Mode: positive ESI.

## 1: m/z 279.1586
95.085  4 (C7H11+), 109.101  5 (C8H13+), 123.117  5 (C9H15+), 137.132  6 (C10H17+), 149.023  100 (C8H5O3+), 149.133  5 (C11H17+), 243.211  6, 244.214  12, 261.221  16, 262.224  34
Assignment: C16H23O4+; most likely C16H22O4 as [M+H]+. No structure assigned. A better scan would help confirm this. Confidence 0.77. tR 7.3 min.
Ranked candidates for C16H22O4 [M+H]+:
0.10 Dibutyl phthalate, CCCCOC(=O)c1ccccc1C(=O)OCCCC
0.03 Diisobutyl phthalate, CC(C)COC(=O)c1ccccc1C(=O)OCC(C)C
0.87 other

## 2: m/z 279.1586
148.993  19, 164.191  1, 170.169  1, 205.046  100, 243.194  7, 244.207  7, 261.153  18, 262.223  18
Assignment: Composition C16H23O4+; not identified further. A better scan would help confirm this. Some main peaks are unassigned, so the spectrum may be mixed. tR 7.4 min.

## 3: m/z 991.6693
478.435  17, 479.391  3, 496.416  100, 497.215  13, 510.393  7, 599.448  28 (C29H63N2O10+), 600.388  5 (C28H59NO10P+), 932.672  1
Assignment: Composition C48H101N2O14P2+; not identified further. A better scan would help confirm this. Confidence 0.96. tR 7.4 min.

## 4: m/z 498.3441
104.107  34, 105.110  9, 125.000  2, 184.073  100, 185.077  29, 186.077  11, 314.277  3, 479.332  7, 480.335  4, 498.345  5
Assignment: Best ion formula, uncertain: C24H51NO7P+. The selected precursor is its M+2 isotope peak. Confidence 0.69. tR 7.4 min.

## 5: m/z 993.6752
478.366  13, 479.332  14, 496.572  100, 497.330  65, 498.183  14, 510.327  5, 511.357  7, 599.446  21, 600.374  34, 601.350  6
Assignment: Best ion formula, uncertain: C48H101N2O14P2+. The selected precursor is its M+2 isotope peak. Confidence 0.85. tR 7.5 min.

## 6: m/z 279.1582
95.085  7 (C7H11+), 109.101  4 (C8H13+), 123.117  6 (C9H15+), 137.133  6 (C10H17+), 149.023  100 (C8H5O3+), 163.148  4, 243.211  7, 244.214  16, 261.221  20, 262.224  36
Assignment: Tentatively Dibutyl phthalate, CCCCOC(=O)c1ccccc1C(=O)OCCCC or a related isomer (C16H22O4, [M+H]+). A better scan would help confirm this. Confidence 0.52. tR 7.5 min.
Ranked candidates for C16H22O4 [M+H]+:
0.52 Dibutyl phthalate, CCCCOC(=O)c1ccccc1C(=O)OCCCC
0.48 other

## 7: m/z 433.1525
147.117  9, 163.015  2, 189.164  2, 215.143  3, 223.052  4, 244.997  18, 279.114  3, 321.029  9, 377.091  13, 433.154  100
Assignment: Precursor loses C4H8 to 377.091. Low-mass fragments fit 147.117 C11H15+. Formula candidates: C19H31O7P2+ (96% of fragment height); C24H27NaO4P+ (100% of fragment height). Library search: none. tR 7.5 min.

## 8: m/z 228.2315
82.946  14, 88.113  100 (C5H14N+), 116.131  40, 153.118  12, 167.178  18 (C12H23+ loss of C2H7NO), 168.205  7, 188.097  7, 191.185  8, 193.226  9, 208.883  8
Assignment: Best ion formula, uncertain: C14H30NO+. Confidence 0.84. tR 7.6 min.

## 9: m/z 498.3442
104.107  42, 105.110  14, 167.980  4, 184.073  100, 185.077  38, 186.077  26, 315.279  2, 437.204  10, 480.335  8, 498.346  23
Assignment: Best ion formula, uncertain: C24H51NO7P+. The selected precursor is its M+2 isotope peak. Confidence 0.80. tR 7.6 min.

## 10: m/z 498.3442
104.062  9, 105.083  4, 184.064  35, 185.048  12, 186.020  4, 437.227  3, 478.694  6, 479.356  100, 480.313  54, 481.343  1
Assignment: Best ion formula, uncertain: C24H51NO7P+. The selected precursor is its M+2 isotope peak. tR 7.6 min.

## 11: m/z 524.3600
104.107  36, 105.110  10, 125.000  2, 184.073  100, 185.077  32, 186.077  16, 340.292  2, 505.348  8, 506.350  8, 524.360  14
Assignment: Best ion formula, uncertain: C26H53NO7P+. The selected precursor is its M+2 isotope peak. Confidence 0.80. tR 7.6 min.

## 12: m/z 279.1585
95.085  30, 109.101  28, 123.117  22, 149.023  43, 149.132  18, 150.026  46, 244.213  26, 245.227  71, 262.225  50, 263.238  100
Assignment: C16H23O4+; most likely C16H22O4 as [M+H]+. No structure assigned. tR 7.7 min.

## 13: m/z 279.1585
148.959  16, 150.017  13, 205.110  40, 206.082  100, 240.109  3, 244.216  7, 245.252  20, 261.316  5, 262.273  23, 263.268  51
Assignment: Composition C16H23O4+; not identified further. A better scan would help confirm this. Some main peaks are unassigned, so the spectrum may be mixed. tR 7.7 min.

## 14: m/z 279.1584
95.085  2, 109.101  3, 123.117  2, 135.116  2, 149.023  100 (C8H5O3+), 149.134  1, 243.209  2, 244.214  4, 261.220  6, 262.224  10
Assignment: C16H23O4+; most likely C16H22O4 as [M+H]+. No structure assigned. Class: Benzene and substituted derivatives. Confidence 0.98. tR 7.8 min.
Ranked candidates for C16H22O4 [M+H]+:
0.30 Dibutyl phthalate, CCCCOC(=O)c1ccccc1C(=O)OCCCC
0.07 Diisobutyl phthalate, CC(C)COC(=O)c1ccccc1C(=O)OCC(C)C
0.05 MEHP, CCCCC(CC)COC(=O)c1ccccc1C(=O)O
0.58 other

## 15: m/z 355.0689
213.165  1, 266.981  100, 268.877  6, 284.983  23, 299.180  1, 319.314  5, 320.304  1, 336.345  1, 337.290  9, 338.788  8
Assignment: Likely siloxane background ion. A better scan would help confirm this. Confidence 0.93. tR 7.9 min.

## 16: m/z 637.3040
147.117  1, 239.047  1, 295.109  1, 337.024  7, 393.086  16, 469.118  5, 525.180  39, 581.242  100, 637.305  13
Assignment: Precursor loses C4H8 to 581.242. Formula candidates: C29H49O15+ (92% of fragment height). The first would be C29H48O15 as [M+H]+. If C29H49O15+: assigned ions: 581.242 C25H41O15+, 525.180 C21H33O15+, 469.118 C17H25O15+, 393.086 C11H21O15+, 337.024 C7H13O15+. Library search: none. tR 7.9 min.

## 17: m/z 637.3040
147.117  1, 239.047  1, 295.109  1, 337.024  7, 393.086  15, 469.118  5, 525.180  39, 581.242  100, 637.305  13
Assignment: Precursor loses C4H8 to 581.242. Formula candidates: C27H50NaO15+ (100% of fragment height). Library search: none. tR 8.0 min.

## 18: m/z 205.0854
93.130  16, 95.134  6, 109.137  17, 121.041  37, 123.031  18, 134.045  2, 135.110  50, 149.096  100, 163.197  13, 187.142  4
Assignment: Best ion formula, uncertain: C12H13O3+. Some main peaks are unassigned, so the spectrum may be mixed. tR 8.3 min.

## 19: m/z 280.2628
95.085  4 (C7H11+), 109.101  5 (C8H13+), 123.117  5 (C9H15+), 135.117  3 (C10H15+), 221.226  4 (C16H29+ loss of C2H5NO), 245.226  16 (C18H29+ loss of H2O + NH3), 246.230  15, 263.237  16 (C18H31O+ loss of NH3), 264.240  19, 280.263  100 (C18H34NO+ (precursor))
Assignment: Best ion formula, uncertain: C18H34NO+. Confidence 0.60. tR 8.3 min.

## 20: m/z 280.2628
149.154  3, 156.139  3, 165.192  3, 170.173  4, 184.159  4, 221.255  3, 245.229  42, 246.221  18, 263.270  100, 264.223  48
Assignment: Best ion formula, uncertain: C18H34NO+. Some main peaks are unassigned, so the spectrum may be mixed. tR 8.3 min.

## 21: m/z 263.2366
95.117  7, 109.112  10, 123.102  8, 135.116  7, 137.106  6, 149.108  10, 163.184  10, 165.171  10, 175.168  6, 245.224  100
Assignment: Best ion formula, uncertain: C18H31O+. tR 8.3 min.

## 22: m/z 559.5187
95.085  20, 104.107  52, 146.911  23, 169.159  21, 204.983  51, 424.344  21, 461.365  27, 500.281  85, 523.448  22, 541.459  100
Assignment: Best ion formula, uncertain: C36H67N2O2+. A better scan would help confirm this. tR 8.3 min.

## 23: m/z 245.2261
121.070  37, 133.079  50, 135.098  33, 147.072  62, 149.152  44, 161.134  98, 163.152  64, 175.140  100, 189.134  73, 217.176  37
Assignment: Best ion formula, uncertain: C18H29+. May be an in-source fragment. Some main peaks are unassigned, so the spectrum may be mixed. tR 8.4 min.

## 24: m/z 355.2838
95.085  26 (C7H11+), 109.101  24 (C8H13+), 121.101  24 (C9H13+), 245.226  95 (C18H29+), 263.237  96 (C18H31O+ loss of C3H8O3), 266.999  95, 285.009  100, 318.210  24, 337.274  48 (C21H37O3+ loss of H2O), 355.283  42 (C21H39O4+ (precursor))
Assignment: Composition C21H39O4+; not identified further. Confidence 0.97. tR 8.4 min.

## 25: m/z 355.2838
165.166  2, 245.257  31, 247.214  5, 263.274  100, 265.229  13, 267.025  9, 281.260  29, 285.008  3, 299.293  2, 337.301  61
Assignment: Best ion formula, uncertain: C21H39O4+. Some main peaks are unassigned, so the spectrum may be mixed. tR 8.5 min.

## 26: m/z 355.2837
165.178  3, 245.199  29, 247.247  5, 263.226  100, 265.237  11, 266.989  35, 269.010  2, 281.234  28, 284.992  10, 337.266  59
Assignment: Best ion formula, uncertain: C21H39O4+. Another ion of the same compound would help confirm this. Some main peaks are unassigned, so the spectrum may be mixed. tR 8.5 min.

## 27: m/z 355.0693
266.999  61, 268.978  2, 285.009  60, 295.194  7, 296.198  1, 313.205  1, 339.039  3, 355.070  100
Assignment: Likely siloxane background ion. Confidence 0.95. tR 8.7 min.

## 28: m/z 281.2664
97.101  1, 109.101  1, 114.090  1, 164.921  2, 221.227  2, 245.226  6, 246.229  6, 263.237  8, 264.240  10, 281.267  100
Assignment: Composition C18H34NO+; not identified further. The selected precursor is its M+1 isotope peak. tR 8.9 min.

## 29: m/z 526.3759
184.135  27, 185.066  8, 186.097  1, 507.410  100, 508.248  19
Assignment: Best ion formula, uncertain: C26H55NO7P+. The selected precursor is its M+2 isotope peak. tR 9.0 min.

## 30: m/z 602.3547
166.022  21 (C4H5N3NaO3+), 219.174  14 (C15H23O+ from *Cc1cc(C(C)(C)C)c(O)c(C(C)(C)C)c1), 241.156  2 (C15H22NaO+), 321.210  1, 346.159  3, 347.161  1, 384.189  19 (C19H27N3NaO4+), 602.356  100 (C34H49N3NaO5+ (precursor))
Assignment: Likely Cn1c(=O)n(Cc2cc(C(C)(C)C)c(O)c(C(C)(C)C)c2)c(=O)n(Cc2cc(C(C)(C)C)c(O)c(C(C)(C)C)c2)c1=O (C34H49N3O5, [M+Na]+). Class: Benzene and substituted derivatives. Confidence 0.77. tR 9.2 min.
Ranked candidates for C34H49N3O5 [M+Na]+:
0.77 Cn1c(=O)n(Cc2cc(C(C)(C)C)c(O)c(C(C)(C)C)c2)c(=O)n(Cc2cc(C(C)(C)C)c(O)c(C(C)(C)C)c2)c1=O
0.23 other

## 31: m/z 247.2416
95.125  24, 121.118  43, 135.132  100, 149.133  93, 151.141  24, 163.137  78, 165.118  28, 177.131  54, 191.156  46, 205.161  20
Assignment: Composition C18H31+; not identified further. A better scan would help confirm this. Some main peaks are unassigned, so the spectrum may be mixed. tR 9.4 min.

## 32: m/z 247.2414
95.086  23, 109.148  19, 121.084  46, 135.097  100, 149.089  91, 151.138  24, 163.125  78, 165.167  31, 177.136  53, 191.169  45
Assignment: Composition C18H31+; not identified further. A better scan would help confirm this. Some main peaks are unassigned, so the spectrum may be mixed. tR 9.6 min.

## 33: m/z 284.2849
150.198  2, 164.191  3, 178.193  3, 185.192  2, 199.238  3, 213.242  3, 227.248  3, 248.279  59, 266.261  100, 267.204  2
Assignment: Best ion formula, uncertain: C18H36NO+. The selected precursor is its M+2 isotope peak. Confidence 0.81. tR 9.6 min.

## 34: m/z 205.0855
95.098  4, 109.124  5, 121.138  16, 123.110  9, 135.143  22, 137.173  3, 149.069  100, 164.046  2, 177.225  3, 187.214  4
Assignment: Best ion formula, uncertain: C12H13O3+. A better scan would help confirm this. Some main peaks are unassigned, so the spectrum may be mixed. tR 9.6 min.

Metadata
Sample origin: Homo sapiens
Material: plasma
Extract: modified Folch chloroform/methanol
Method: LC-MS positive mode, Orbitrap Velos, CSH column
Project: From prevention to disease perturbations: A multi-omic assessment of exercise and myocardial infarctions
